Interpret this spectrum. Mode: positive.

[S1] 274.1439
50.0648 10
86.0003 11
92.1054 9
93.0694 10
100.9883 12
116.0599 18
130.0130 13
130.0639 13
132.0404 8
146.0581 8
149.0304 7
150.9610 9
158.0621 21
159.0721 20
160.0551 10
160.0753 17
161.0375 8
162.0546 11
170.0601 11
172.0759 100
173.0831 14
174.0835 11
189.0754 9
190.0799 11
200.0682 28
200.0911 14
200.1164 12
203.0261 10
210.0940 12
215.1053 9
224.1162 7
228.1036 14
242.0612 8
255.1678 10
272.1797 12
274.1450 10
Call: Ion C16H20NO3+, likely [M+H]+ of C16H19NO3; structure open. Eluted at 4.6 min.

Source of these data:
Source given for the study: Homo sapiens
Mass spectrometer: maXis
Study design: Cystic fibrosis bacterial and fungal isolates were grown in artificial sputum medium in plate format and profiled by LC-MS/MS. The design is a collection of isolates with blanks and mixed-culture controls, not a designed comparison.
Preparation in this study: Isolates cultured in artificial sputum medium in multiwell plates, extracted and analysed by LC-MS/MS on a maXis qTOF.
Medium: artificial sputum medium
Material: culture
Title: CF Strains ASM Media
